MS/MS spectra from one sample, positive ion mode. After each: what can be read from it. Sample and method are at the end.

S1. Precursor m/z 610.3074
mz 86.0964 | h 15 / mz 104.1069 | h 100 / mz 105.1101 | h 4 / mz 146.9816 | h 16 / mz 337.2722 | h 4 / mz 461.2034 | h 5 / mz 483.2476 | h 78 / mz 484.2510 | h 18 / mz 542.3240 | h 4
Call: Low-mass fragments fit 104.1069 C5H14NO+, 86.0964 C5H12N+. Possible markers: 104.1069 (choline). No formula scored well. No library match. RT = 404 s

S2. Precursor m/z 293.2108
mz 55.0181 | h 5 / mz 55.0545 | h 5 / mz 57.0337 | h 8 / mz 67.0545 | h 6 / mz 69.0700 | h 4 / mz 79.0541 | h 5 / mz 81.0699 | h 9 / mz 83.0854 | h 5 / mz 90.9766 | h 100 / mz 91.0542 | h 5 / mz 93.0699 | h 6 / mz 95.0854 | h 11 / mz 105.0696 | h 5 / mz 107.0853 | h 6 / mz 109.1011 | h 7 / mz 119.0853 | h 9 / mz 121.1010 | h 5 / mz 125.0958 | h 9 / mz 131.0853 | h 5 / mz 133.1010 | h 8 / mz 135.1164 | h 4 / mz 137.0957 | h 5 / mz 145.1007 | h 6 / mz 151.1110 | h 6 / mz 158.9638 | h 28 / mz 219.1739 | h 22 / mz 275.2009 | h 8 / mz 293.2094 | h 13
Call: Composition C18H29O3+; not identified further. Some main peaks are unassigned, so the spectrum may be mixed. RT = 399 s

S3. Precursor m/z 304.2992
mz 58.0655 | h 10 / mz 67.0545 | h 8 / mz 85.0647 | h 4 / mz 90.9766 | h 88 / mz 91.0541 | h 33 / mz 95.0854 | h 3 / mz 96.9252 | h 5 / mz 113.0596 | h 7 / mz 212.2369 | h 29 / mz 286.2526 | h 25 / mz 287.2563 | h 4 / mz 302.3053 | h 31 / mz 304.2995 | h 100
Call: Tentative composition C21H38N+. RT = 377 s

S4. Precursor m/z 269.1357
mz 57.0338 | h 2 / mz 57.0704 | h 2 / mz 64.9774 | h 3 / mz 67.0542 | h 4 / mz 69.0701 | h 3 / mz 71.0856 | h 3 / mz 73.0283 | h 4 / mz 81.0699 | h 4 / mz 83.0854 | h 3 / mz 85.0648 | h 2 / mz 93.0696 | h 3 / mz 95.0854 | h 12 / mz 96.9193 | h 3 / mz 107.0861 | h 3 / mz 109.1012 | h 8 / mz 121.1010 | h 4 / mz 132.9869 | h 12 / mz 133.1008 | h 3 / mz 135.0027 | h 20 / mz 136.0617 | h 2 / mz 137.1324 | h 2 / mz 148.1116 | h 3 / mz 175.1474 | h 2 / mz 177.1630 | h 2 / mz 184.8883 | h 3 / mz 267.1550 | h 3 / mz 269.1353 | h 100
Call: Tentative composition C12H22NaO5+. The call may need more than this one scan. Confidence 0.68. RT = 380 s.
Fragment ions: 57.0338 C3H5O+ | 57.0704 C4H9+ | 67.0542 C5H7+ | 69.0701 C5H9+ | 71.0856 C5H11+ | 73.0283 C3H5O2+ | 81.0699 C6H9+ | 83.0854 C6H11+ | 85.0648 C5H9O+ | 93.0696 C7H9+ | 95.0854 C7H11+ | 107.0861 C8H11+ | 109.1012 C8H13+ | 121.1010 C9H13+ | 133.1008 C10H13+ | 137.1324 C10H17+ | 269.1353 precursor

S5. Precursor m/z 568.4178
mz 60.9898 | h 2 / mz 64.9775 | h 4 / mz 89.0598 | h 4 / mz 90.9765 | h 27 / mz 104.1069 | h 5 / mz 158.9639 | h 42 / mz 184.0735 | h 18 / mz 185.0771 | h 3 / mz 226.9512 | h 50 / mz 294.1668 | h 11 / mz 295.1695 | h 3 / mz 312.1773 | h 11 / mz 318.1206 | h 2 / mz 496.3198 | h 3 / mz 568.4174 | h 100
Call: Low-mass fragments fit 104.1069 C5H14NO+, 89.0598 C4H9O2+. No formula scored well. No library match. RT = 385 s

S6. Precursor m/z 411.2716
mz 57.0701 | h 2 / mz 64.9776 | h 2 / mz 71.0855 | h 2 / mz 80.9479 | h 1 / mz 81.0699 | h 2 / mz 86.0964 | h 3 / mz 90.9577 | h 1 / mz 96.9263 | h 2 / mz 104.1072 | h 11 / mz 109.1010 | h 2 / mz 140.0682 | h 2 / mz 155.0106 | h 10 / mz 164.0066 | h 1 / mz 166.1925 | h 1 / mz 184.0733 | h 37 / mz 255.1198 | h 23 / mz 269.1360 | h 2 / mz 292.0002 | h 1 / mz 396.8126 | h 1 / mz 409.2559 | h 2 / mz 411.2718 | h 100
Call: Low-mass fragments fit 109.1010 C8H13+, 104.1072 C5H14NO+, 86.0964 C5H12N+, 71.0855 C5H11+. Possible markers: 104.1072 (choline). No formula scored well. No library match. RT = 372 s

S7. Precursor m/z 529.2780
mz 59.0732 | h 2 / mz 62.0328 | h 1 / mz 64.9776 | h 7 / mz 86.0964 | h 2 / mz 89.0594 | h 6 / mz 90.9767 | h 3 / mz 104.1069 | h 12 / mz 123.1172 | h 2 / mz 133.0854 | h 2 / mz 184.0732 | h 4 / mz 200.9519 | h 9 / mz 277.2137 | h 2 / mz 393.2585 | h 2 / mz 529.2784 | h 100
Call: Low-mass fragments fit 123.1172 C9H15+, 104.1069 C5H14NO+, 89.0594 C4H9O2+, 86.0964 C5H12N+. Possible markers: 104.1069 (choline), 89.0594 (polyethylene glycol unit). No formula scored well. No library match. RT = 383 s

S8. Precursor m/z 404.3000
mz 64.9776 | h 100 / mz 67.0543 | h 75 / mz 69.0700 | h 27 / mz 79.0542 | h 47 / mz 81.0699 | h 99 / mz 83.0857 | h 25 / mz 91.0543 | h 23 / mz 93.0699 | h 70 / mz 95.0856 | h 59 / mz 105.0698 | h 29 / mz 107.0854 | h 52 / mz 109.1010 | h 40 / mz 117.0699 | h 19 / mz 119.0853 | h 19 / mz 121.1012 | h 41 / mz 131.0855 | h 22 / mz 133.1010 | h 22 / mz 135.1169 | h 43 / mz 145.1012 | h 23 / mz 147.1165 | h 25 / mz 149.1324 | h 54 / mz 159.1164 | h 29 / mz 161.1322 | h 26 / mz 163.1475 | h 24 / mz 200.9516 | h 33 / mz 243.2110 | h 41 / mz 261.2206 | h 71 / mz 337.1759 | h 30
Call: Ion C21H42NO6+, likely [M+NH4]+ of C21H38O6; structure open. Confidence 0.96. RT = 391 s.
Fragment ions: 67.0543 C5H7+ | 69.0700 C5H9+ | 79.0542 C6H7+ | 81.0699 C6H9+ | 83.0857 C6H11+ | 91.0543 C7H7+ | 93.0699 C7H9+ | 95.0856 C7H11+ | 105.0698 C8H9+ | 107.0854 C8H11+ | 109.1010 C8H13+ | 117.0699 C9H9+ | 119.0853 C9H11+ | 121.1012 C9H13+ | 131.0855 C10H11+ | 133.1010 C10H13+ | 135.1169 C10H15+ | 145.1012 C11H13+ | 147.1165 C11H15+ | 149.1324 C11H17+ | 159.1164 C12H15+ | 161.1322 C12H17+ | 163.1475 C12H19+ | 243.2110 C18H27+ | 261.2206 C18H29O+

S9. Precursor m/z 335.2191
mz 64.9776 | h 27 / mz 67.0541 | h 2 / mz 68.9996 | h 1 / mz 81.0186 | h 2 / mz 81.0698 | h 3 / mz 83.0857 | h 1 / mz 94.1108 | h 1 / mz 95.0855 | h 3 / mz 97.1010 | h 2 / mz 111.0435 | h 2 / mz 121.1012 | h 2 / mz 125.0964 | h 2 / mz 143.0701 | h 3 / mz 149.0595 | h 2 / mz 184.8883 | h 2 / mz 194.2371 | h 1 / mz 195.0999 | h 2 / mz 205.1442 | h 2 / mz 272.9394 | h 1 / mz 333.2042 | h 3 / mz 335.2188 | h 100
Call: Tentative composition C18H32NaO4+. A better scan would help confirm this. RT = 374 s

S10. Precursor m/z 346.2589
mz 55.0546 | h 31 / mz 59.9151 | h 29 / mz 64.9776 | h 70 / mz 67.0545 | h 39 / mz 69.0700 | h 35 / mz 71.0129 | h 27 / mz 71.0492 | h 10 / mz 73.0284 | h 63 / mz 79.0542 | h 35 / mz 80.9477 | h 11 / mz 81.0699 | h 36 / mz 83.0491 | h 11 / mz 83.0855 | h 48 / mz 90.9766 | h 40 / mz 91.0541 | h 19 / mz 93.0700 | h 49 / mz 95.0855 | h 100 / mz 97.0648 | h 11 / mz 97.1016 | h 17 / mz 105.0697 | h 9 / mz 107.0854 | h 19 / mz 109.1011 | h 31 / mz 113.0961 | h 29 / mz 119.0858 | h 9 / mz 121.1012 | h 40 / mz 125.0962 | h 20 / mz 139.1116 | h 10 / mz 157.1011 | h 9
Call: Tentative composition C18H36NO5+. Confidence 0.64. RT = 369 s.
Fragment ions: 55.0546 C4H7+ | 67.0545 C5H7+ | 69.0700 C5H9+ | 71.0129 C3H3O2+ | 71.0492 C4H7O+ | 73.0284 C3H5O2+ | 79.0542 C6H7+ | 81.0699 C6H9+ | 83.0491 C5H7O+ | 83.0855 C6H11+ | 91.0541 C7H7+ | 93.0700 C7H9+ | 95.0855 C7H11+ | 97.0648 C6H9O+ | 97.1016 C7H13+ | 105.0697 C8H9+ | 107.0854 C8H11+ | 109.1011 C8H13+ | 113.0961 C7H13O+ | 119.0858 C9H11+ | 121.1012 C9H13+ | 125.0962 C8H13O+ | 139.1116 C9H15O+ | 157.1011 C12H13+

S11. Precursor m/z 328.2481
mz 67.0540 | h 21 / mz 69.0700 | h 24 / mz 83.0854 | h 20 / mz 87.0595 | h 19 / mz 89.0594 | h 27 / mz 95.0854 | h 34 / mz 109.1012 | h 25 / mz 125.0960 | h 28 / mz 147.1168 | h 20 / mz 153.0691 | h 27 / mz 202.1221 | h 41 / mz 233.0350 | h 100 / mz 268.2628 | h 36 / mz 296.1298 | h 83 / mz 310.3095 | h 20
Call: Composition C18H34NO4+; not identified further. This ion alone may not settle the call. Confidence 0.95. RT = 404 s.
Fragment ions: 67.0540 C5H7+ | 69.0700 C5H9+ | 83.0854 C6H11+ | 95.0854 C7H11+ | 109.1012 C8H13+ | 125.0960 C8H13O+ | 147.1168 C11H15+ | 153.0691 C12H9+

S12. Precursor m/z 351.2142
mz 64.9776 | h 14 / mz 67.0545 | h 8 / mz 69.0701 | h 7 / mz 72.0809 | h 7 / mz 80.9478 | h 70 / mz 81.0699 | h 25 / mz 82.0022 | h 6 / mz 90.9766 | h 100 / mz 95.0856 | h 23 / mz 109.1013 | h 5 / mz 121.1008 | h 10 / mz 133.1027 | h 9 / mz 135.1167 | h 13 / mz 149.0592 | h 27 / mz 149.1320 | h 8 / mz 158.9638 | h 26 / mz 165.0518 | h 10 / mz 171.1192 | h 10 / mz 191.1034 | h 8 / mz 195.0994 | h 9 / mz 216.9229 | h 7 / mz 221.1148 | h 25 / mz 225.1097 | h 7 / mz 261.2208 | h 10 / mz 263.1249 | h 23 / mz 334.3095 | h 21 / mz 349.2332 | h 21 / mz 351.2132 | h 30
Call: Tentative composition C18H32NaO5+. The call may need more than this one scan. Some main peaks are unassigned, so the spectrum may be mixed. RT = 372 s

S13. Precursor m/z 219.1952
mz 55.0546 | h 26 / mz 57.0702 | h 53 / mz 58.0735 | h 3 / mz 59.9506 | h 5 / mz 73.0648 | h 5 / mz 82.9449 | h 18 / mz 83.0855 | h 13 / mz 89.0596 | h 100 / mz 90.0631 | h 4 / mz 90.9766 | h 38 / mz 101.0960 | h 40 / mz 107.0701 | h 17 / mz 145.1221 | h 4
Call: Likely 1-[2-(2-butoxyethoxy)ethoxy]butane, CCCCOCCOCCOCCCC (C12H26O3, [M+H]+). Class: Organooxygen compounds. Confidence 0.70. RT = 391 s.
Fragment ions: 55.0546 C4H7+ | 57.0702 C4H9+ | 73.0648 C4H9O+ | 83.0855 C6H11+ | 101.0960 C6H13O+ | 107.0701 C4H11O3+ | 145.1221 C8H17O2+ loss of C4H10O
Possible structures for C12H26O3 [M+H]+ (probability): 1-[2-(2-butoxyethoxy)ethoxy]butane, CCCCOCCOCCOCCCC 0.70 | other 0.30

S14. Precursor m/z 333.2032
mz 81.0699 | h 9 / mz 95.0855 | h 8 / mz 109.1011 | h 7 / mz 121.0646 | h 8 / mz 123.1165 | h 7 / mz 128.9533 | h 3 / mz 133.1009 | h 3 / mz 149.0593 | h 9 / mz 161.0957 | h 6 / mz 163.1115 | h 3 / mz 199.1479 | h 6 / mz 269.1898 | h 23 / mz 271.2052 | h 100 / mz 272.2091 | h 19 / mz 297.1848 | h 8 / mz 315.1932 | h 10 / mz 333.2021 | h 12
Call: Neutral losses: H2O to 315.1932. Low-mass fragments fit 123.1165 C9H15+, 109.1011 C8H13+, 95.0855 C7H11+, 81.0699 C6H9+. No formula scored well. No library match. RT = 388 s

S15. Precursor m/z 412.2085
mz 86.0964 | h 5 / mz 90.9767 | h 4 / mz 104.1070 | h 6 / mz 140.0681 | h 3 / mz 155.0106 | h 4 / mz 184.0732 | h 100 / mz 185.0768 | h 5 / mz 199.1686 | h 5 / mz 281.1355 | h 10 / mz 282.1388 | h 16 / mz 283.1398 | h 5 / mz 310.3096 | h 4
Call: Tentative composition C17H35NO8P+. Confidence 0.67. RT = 399 s.
Fragment ions: 86.0964 C5H12N+ | 104.1070 C5H14NO+ | 184.0732 C5H15NO4P+ | 199.1686 C12H23O2+ | 282.1388 C15H23O3P+•

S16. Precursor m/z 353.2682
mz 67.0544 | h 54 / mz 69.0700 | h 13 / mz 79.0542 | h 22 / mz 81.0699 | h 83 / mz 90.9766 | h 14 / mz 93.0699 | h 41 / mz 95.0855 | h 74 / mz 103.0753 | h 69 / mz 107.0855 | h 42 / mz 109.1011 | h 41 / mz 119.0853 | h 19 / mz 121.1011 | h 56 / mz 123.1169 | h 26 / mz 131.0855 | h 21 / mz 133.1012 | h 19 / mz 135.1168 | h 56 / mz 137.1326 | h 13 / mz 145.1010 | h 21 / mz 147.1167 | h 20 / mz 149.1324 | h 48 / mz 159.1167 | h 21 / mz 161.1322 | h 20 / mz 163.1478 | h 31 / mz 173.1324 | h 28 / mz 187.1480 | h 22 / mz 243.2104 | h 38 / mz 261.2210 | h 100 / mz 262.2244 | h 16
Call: A weak lead: MG 18:3, C21H36O4, [M+H]+. Confidence 0.57. RT = 380 s.
Fragment ions: 67.0544 C5H7+ | 69.0700 C5H9+ | 79.0542 C6H7+ | 81.0699 C6H9+ | 93.0699 C7H9+ | 95.0855 C7H11+ | 103.0753 C5H11O2+ | 107.0855 C8H11+ | 109.1011 C8H13+ | 119.0853 C9H11+ | 121.1011 C9H13+ | 123.1169 C9H15+ | 131.0855 C10H11+ | 133.1012 C10H13+ | 135.1168 C10H15+ | 137.1326 C10H17+ | 145.1010 C11H13+ | 147.1167 C11H15+ | 149.1324 C11H17+ | 159.1167 C12H15+ | 161.1322 C12H17+ | 163.1478 C12H19+ | 173.1324 C13H17+ | 187.1480 C14H19+ | 243.2104 C18H27+ | 261.2210 C18H29O+ loss of C3H8O3

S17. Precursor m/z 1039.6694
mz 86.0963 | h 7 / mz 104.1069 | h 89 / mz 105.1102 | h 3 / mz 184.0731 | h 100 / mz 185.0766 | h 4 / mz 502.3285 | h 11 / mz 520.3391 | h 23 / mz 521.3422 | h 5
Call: Tentative composition C52H101N2O14P2+. Confidence 0.84. RT = 405 s.
Fragment ions: 86.0963 C5H12N+ | 104.1069 C5H14NO+ | 184.0731 C5H15NO4P+

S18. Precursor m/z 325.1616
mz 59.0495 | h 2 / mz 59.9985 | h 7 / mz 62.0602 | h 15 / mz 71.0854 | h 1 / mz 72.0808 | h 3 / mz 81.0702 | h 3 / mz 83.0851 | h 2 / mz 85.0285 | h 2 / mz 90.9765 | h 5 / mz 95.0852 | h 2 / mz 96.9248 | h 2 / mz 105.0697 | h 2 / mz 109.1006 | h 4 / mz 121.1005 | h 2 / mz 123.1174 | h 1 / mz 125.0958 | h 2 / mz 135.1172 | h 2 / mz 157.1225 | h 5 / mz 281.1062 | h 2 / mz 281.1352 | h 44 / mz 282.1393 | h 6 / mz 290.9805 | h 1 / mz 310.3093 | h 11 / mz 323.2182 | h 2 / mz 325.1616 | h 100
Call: Tentative composition C15H26NaO6+. The call may need more than this one scan. Confidence 0.54. RT = 388 s.
Fragment ions: 59.0495 C3H7O+ | 81.0702 C6H9+ | 95.0852 C7H11+ | 105.0697 C8H9+ | 109.1006 C8H13+ | 121.1005 C9H13+ | 125.0958 C8H13O+ | 157.1225 C9H17O2+ | 281.1352 C13H22NaO5+ loss of C2H4O | 325.1616 precursor

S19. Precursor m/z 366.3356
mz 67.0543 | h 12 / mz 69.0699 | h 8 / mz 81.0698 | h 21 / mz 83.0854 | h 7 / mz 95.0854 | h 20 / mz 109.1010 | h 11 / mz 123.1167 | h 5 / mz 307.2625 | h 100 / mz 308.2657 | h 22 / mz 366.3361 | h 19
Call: A weak lead: FA 18:2 ester of choline, C23H44NO2, [M]+. Confidence 0.65. RT = 407 s.
Fragment ions: 67.0543 C5H7+ | 69.0699 C5H9+ | 81.0698 C6H9+ | 83.0854 C6H11+ | 95.0854 C7H11+ | 109.1010 C8H13+ | 123.1167 C9H15+ | 307.2625 C20H35O2+ loss of C3H9N | 366.3361 precursor

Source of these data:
Organisms in the study include: Aspergillus, Cladosporium
Acquired on: Q Exactive Plus
Preparation in this study: Fungal cultures extracted with chloroform:methanol; LC-MS/MS on a Q Exactive Plus.
Method: Q Exactive Plus
Extract: chloroform:methanol
Dataset: Molecular Networking of coculture Aspergillus spp. NCA257, NCA276 and Cladosporium sp. NCA273
